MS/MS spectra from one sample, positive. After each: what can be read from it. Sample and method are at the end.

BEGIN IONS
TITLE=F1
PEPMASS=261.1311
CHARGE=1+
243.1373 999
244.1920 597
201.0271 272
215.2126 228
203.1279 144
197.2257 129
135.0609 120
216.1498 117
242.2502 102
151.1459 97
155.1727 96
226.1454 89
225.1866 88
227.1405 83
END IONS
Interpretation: Tentative composition C10H22NaO6+. This ion alone may not settle the call. tR 3.1 min.

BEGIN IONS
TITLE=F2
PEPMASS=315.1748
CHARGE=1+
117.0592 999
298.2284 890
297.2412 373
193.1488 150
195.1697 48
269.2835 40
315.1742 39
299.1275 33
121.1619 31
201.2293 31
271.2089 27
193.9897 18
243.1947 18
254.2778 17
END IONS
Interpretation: Tentative composition C23H23O+. A better scan would help confirm this. Some main peaks are unassigned, so the spectrum may be mixed. tR 3.7 min.

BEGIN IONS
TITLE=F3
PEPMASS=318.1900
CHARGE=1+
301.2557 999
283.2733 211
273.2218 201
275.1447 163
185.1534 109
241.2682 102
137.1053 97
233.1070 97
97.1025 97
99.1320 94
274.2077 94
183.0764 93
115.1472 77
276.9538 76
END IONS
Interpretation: Ion formula C15H28NO6+; adduct and structure open. A better scan would help confirm this. Some main peaks are unassigned, so the spectrum may be mixed. tR 1.6 min.

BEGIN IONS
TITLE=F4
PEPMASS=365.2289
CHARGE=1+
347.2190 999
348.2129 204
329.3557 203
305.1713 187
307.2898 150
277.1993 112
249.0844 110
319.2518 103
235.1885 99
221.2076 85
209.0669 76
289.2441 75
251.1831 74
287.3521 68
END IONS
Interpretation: Losses from the precursor: H2O to 347.2190. Candidate ion formulas, none certain: C16H33N2O7+, score 0.47. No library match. tR 5.1 min.

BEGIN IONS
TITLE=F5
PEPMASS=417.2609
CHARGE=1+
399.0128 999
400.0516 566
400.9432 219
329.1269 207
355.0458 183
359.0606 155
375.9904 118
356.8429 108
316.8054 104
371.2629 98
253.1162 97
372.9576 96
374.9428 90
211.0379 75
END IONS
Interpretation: Tentative composition C23H38NaO5+. Some main peaks are unassigned, so the spectrum may be mixed. tR 0.8 min.

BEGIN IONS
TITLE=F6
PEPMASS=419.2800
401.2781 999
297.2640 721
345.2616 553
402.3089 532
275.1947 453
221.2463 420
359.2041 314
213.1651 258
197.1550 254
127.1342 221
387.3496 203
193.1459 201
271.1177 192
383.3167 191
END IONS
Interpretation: Tentative composition C25H39O5+. A better scan would help confirm this. Some main peaks are unassigned, so the spectrum may be mixed. tR 5.3 min.

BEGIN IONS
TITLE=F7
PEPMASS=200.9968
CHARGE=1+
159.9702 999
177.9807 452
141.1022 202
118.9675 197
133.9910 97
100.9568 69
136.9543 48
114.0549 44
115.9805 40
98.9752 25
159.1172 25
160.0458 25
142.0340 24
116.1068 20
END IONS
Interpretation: Reads as inorganic or metal-containing ion. Confidence 0.80. tR 0.2 min.

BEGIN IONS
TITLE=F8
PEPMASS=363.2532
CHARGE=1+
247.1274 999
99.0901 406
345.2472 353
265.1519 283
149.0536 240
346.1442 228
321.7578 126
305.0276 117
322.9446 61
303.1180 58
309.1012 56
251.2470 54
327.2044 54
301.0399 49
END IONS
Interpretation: Tentative composition C22H35O4+. Some main peaks are unassigned, so the spectrum may be mixed. tR 2.3 min.

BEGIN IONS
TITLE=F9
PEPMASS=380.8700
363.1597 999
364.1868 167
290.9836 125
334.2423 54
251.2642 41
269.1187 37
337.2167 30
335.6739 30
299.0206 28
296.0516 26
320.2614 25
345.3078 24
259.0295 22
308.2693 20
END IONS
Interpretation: Reads as inorganic or metal-containing ion. A better scan would help confirm this. Confidence 0.78. tR 3.5 min.

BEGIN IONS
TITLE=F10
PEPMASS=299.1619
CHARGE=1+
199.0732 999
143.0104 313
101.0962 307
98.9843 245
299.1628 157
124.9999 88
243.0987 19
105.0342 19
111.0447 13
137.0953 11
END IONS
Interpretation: [M+H]+ of C12H27O6P; a weak lead is Bis(2-butoxyethyl) hydrogen phosphate, CCCCOCCOP(=O)(O)OCCOCCCC or something close to it. Likely class: Organic phosphoric acids and derivatives. Confidence 0.70. tR 2.7 min.
Chance of each structure for C12H27O6P [M+H]+: Bis(2-butoxyethyl) hydrogen phosphate, CCCCOCCOP(=O)(O)OCCOCCCC: 0.26; bis(1-butoxyethyl) hydrogen phosphate, CCCCOC(C)OP(=O)(O)OC(C)OCCCC: 0.03; not listed: 0.71
Peaks: 299.1628 C12H28O6P+ (precursor); 199.0732 C6H16O5P+; 143.0104 C2H8O5P+; 124.9999 C2H6O4P+; 101.0962 C6H13O+; 98.9843 H4O4P+

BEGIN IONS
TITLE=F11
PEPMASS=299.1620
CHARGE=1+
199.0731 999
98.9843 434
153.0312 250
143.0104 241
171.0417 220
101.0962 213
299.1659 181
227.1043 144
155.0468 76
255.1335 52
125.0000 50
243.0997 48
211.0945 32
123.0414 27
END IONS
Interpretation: [M+H]+ of C12H27O6P; a weak lead is Bis(2-butoxyethyl) hydrogen phosphate, CCCCOCCOP(=O)(O)OCCOCCCC or something close to it. Likely class: Organic phosphoric acids and derivatives. Confidence 0.66. tR 5.0 min.
Chance of each structure for C12H27O6P [M+H]+: Bis(2-butoxyethyl) hydrogen phosphate, CCCCOCCOP(=O)(O)OCCOCCCC: 0.25; bis(1-butoxyethyl) hydrogen phosphate, CCCCOC(C)OP(=O)(O)OC(C)OCCCC: 0.03; not listed: 0.72
Peaks: 243.0997 C8H20O6P+; 227.1043 C8H20O5P+; 199.0731 C6H16O5P+; 171.0417 C4H12O5P+; 155.0468 C4H12O4P+; 153.0312 C4H10O4P+; 143.0104 C2H8O5P+; 125.0000 C2H6O4P+; 101.0962 C6H13O+; 98.9843 H4O4P+

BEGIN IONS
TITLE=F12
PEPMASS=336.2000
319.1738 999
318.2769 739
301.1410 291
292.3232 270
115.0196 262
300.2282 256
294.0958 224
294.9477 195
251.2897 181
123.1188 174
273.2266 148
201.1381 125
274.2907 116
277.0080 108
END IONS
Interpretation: Losses from the precursor: NH3 to 319.1738. No formula scored well. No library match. tR 0.8 min.

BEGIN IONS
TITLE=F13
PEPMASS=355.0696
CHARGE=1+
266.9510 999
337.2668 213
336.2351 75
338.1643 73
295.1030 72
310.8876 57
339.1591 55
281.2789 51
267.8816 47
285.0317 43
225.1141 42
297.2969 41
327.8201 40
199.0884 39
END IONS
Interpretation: Reads as siloxane background ion. A better scan would help confirm this. Confidence 0.93. tR 0.1 min.

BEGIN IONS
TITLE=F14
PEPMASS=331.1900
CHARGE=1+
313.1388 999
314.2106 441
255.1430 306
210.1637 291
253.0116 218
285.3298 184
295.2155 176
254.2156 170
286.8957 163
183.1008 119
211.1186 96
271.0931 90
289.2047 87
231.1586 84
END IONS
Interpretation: Tentative composition C20H27O4+. Some main peaks are unassigned, so the spectrum may be mixed. tR 0.8 min.

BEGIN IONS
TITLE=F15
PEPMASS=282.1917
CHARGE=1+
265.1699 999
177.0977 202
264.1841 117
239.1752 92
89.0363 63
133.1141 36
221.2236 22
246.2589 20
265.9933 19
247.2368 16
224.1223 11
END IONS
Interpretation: Ion formula C12H28NO6+; adduct and structure open. A better scan would help confirm this. Some main peaks are unassigned, so the spectrum may be mixed. tR 4.3 min.

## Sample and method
Organism: Homo sapiens
Instrument: LTQ Orbitrap Velos
Material: primary human airway epithelial cells
Time: 12 h
Extract: MPLEx chloroform/methanol, lipid phase
Method: lipidomics, positive mode, LC-MS/MS, LTQ Orbitrap Velos
Treatment: icMERS-CoV infection
Data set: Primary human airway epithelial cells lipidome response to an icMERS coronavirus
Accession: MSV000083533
